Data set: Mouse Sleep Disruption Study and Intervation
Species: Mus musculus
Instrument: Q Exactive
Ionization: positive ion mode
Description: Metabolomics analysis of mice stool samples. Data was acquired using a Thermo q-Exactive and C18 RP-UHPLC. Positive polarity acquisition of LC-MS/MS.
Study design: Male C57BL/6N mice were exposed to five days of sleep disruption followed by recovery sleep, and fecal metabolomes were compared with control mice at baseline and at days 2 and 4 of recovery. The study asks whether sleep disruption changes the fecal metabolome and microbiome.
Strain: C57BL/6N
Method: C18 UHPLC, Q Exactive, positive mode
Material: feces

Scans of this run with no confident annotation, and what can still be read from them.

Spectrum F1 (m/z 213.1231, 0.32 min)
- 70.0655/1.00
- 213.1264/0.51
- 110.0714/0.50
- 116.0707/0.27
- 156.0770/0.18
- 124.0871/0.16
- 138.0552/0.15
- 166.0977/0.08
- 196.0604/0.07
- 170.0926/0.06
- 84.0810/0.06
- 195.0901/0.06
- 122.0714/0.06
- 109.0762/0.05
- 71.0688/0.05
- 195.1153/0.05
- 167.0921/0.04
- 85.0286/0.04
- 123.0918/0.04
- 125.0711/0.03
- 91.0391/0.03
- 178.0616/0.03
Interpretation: By mass alone: 116.0707 C5H10NO2+, 84.0810 C5H10N+, 70.0655 C4H8N+.

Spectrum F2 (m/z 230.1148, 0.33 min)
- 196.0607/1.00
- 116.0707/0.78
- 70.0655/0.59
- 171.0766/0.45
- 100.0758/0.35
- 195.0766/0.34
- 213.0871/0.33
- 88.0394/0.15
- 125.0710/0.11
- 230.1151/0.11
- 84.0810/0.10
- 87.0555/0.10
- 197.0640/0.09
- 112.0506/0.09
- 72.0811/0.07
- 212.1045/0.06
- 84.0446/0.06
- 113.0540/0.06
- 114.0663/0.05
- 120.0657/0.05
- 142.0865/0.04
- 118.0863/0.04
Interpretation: Composition C9H16N3O4+; not identified further. Class: Carboxylic acids and derivatives. Confidence 0.97.

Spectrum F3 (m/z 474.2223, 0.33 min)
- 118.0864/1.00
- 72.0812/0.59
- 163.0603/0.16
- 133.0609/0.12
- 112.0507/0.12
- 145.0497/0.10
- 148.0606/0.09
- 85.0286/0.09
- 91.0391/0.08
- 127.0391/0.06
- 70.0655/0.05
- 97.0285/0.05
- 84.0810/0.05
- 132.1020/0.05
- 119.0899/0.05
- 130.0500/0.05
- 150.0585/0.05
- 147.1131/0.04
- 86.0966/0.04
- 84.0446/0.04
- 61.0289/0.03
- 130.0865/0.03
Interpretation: By mass alone: 118.0864 C5H12NO2+, 85.0286 C4H5O2+, 72.0812 C4H10N+.

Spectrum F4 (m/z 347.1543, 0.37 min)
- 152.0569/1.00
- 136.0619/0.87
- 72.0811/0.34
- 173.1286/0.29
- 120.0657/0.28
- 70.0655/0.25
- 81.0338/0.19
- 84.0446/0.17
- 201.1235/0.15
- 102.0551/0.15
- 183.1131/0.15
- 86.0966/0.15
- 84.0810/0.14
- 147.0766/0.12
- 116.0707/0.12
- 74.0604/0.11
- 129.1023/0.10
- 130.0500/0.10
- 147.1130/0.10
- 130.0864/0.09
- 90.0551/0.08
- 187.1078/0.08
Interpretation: By mass alone: 84.0446 C4H6NO+, 72.0811 C4H10N+, 70.0655 C4H8N+.

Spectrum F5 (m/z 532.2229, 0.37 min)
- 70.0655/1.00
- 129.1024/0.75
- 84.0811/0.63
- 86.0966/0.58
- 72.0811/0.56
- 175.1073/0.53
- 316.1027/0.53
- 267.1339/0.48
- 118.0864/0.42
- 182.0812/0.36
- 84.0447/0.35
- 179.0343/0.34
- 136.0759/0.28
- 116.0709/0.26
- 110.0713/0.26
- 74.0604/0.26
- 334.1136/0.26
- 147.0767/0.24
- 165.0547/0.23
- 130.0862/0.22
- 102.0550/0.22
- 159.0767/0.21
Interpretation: By mass alone: 86.0966 C5H12N+, 84.0811 C5H10N+, 70.0655 C4H8N+.

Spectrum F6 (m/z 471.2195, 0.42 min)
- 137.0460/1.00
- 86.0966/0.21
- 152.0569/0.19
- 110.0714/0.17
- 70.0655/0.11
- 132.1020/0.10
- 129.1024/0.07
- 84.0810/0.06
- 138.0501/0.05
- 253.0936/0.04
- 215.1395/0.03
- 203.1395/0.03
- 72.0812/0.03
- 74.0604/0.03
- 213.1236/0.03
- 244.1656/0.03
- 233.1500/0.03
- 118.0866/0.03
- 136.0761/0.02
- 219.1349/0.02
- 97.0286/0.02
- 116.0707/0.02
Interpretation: By mass alone: 86.0966 C5H12N+, 84.0810 C5H10N+, 70.0655 C4H8N+.

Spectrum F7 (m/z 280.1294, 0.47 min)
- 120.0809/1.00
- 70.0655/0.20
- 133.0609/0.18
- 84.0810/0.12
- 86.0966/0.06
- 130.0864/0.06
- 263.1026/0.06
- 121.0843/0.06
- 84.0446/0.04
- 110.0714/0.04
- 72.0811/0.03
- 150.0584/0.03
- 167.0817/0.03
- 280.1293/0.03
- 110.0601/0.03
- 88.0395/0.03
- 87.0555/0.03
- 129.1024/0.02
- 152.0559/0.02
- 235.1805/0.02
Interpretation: Tentatively Phe-Asn, NC(=O)CC(NC(=O)C(N)Cc1ccccc1)C(=O)O or a related isomer (C13H17N3O4, [M+H]+). Confidence 0.59.
Structure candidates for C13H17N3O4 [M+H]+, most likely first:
Phe-Asn, NC(=O)CC(NC(=O)C(N)Cc1ccccc1)C(=O)O (0.59)
none of these (0.41)

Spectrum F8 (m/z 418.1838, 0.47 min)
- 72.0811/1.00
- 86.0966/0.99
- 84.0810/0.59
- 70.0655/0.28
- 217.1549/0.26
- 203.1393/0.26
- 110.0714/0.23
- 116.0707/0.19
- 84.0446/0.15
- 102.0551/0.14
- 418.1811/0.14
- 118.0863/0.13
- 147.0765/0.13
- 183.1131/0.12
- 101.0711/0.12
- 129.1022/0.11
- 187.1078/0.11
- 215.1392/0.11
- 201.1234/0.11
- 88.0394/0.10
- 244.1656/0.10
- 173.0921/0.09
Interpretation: Ion C17H28N3O9+, likely [M+H]+ of C17H27N3O9; structure open. Class: Carboxylic acids and derivatives. A better scan would help confirm this. Confidence 0.87.

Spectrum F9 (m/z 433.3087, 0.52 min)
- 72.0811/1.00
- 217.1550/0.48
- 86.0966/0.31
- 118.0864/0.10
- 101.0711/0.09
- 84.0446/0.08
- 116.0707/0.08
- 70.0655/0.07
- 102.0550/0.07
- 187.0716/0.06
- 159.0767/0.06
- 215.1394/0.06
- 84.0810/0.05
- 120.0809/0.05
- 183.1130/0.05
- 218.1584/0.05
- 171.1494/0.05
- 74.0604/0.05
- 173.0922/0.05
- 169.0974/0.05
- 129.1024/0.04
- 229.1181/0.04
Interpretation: Tentative formulas, best first: C22H45N2O4S+ (score 0.12, explains 100%); C25H41N2O4+ (score 0.09, explains 97%). By mass alone: 118.0864 C5H12NO2+, 86.0966 C5H12N+, 72.0811 C4H10N+.

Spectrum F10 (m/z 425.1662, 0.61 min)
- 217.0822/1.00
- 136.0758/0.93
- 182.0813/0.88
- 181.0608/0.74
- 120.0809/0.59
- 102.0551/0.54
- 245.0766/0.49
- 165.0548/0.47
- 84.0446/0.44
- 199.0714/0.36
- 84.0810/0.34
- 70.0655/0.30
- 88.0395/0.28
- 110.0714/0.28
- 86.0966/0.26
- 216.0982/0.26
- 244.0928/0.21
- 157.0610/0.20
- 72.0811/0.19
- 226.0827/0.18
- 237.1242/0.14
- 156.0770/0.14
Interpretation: Tentatively Asn-Glu-Tyr, NC(=O)CC(N)C(=O)NC(CCC(=O)O)C(=O)NC(Cc1ccc(O)cc1)C(=O)O or a related isomer (C18H24N4O8, [M+H]+). Confidence 0.52.
Structure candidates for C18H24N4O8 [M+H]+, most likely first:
Asn-Glu-Tyr, NC(=O)CC(N)C(=O)NC(CCC(=O)O)C(=O)NC(Cc1ccc(O)cc1)C(=O)O (0.39)
none of these (0.61)

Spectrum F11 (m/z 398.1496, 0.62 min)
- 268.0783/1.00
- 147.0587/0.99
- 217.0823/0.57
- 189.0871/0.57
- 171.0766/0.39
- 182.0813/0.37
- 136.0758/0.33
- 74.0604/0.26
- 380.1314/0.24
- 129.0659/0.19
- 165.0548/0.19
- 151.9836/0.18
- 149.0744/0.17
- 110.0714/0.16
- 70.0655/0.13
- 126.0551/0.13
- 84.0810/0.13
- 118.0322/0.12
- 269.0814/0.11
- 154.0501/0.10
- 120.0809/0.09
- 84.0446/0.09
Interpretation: By mass alone: 84.0810 C5H10N+, 74.0604 C3H8NO+, 70.0655 C4H8N+.

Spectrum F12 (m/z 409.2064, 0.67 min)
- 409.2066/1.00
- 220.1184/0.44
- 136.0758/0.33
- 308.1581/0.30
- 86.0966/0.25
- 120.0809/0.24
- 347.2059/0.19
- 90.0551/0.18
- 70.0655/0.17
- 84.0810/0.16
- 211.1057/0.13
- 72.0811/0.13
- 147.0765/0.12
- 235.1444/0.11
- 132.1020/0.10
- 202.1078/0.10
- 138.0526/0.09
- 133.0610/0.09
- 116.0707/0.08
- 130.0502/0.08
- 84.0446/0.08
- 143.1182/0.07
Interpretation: By mass alone: 90.0551 C3H8NO2+, 86.0966 C5H12N+, 70.0655 C4H8N+.

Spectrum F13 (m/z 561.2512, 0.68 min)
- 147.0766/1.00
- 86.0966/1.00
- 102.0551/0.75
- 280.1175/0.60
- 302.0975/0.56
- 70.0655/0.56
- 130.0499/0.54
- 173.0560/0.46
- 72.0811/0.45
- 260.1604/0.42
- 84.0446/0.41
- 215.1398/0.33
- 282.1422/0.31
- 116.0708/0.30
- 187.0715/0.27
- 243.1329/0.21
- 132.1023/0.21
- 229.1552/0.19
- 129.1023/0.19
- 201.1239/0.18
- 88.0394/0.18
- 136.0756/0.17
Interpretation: Tentatively CC(C)CC(NC(=O)C(CCC(=O)O)NC(=O)CNC(=O)C(N)CCC(=O)O)C(=O)NC(CC(=O)O)C(N)=O or a related isomer (C22H36N6O11, [M+H]+). Confidence 0.50.

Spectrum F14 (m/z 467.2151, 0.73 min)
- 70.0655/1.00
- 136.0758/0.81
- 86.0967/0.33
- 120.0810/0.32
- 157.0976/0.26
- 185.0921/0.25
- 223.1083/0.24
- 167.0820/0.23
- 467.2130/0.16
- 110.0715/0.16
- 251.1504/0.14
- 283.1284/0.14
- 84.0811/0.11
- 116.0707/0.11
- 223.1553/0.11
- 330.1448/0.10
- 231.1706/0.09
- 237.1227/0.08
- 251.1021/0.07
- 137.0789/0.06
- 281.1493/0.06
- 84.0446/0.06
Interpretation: Peaks explained: 223.1083 C11H15N2O3+, 185.0921 C8H13N2O3+, 157.0976 C7H13N2O2+, 136.0758 C8H10NO+, 86.0967 C5H12N+, 70.0655 C4H8N+. Best ion formula, uncertain: C21H31N4O8+. Confidence 0.52.

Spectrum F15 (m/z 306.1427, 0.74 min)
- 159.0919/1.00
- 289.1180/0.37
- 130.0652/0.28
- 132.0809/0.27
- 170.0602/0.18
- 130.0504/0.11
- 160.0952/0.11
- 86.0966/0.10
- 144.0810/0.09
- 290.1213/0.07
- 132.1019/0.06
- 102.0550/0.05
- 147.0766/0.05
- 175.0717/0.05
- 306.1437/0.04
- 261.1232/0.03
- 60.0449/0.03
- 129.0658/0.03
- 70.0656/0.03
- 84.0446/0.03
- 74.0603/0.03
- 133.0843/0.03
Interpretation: Ion C15H20N3O4+, likely [M+H]+ of C15H19N3O4; structure open. Confidence 0.77.

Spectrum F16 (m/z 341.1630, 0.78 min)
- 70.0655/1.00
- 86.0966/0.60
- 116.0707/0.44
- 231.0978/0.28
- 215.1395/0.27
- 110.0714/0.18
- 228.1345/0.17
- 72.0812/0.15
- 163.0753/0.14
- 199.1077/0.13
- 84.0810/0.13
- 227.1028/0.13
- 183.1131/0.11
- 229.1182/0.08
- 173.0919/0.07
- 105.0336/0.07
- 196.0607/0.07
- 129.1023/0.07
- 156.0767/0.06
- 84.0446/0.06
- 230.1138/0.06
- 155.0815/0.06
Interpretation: By mass alone: 116.0707 C5H10NO2+, 86.0966 C5H12N+, 70.0655 C4H8N+.

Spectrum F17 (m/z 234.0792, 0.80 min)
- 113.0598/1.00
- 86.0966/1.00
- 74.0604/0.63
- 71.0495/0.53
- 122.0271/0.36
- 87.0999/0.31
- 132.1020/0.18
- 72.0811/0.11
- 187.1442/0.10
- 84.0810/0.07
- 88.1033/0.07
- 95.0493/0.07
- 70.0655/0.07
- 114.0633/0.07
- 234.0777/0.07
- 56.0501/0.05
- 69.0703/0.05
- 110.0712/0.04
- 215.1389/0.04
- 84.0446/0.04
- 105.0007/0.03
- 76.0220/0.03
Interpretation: Ion C9H16NO4S+, likely [M+H]+ of C9H15NO4S; structure open. Class: Carboxylic acids and derivatives. Confidence 0.71.

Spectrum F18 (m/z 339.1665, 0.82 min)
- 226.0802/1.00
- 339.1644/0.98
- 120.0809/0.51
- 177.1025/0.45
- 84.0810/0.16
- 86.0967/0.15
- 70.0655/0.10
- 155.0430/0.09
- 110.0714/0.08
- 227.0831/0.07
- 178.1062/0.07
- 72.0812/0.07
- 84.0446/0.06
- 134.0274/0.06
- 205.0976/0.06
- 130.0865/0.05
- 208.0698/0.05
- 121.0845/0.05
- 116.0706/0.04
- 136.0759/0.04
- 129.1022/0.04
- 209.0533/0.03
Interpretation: Ion C13H24N4NaO5+, likely [M+Na]+ of C13H24N4O5; structure open. Confidence 0.74.

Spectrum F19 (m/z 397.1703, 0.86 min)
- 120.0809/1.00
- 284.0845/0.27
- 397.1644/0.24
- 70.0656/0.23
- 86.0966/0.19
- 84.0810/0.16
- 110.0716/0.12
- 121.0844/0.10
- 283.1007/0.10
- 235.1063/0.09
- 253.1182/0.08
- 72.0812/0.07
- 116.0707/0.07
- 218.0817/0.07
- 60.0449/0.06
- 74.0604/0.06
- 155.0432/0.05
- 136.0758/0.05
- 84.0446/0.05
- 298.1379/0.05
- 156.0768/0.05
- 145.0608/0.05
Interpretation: Ion C15H26N4NaO7+, likely [M+Na]+ of C15H26N4O7; structure open. This ion alone may not settle the call. Confidence 0.87.

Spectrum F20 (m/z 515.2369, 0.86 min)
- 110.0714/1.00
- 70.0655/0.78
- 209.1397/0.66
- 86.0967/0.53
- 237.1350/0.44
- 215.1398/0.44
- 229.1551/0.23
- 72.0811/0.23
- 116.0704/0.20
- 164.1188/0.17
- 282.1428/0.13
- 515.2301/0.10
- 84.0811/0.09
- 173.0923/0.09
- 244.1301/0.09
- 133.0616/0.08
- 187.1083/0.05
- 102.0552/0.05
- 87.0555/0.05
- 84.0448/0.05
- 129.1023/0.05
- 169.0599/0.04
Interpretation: By mass alone: 86.0967 C5H12N+, 72.0811 C4H10N+, 70.0655 C4H8N+.

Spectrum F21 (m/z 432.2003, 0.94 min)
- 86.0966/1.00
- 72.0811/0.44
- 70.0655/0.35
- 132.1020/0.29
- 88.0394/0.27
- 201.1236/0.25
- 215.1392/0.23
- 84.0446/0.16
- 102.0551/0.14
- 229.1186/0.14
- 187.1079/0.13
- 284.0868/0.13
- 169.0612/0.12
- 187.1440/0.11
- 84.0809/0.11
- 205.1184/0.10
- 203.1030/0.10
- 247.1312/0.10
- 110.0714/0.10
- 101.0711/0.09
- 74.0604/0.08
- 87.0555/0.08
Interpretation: By mass alone: 86.0966 C5H12N+, 72.0811 C4H10N+, 70.0655 C4H8N+.

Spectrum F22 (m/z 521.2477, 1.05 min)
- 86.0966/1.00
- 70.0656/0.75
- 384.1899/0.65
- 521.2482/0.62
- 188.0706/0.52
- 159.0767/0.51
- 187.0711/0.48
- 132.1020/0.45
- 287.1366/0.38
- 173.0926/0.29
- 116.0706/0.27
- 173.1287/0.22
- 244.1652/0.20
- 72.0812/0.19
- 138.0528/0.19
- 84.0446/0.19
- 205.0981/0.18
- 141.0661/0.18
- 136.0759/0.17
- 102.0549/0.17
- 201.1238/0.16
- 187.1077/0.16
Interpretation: Ion C25H34N6NaO5+, likely [M+Na]+ of C25H34N6O5; structure open. This ion alone may not settle the call. Confidence 0.88.
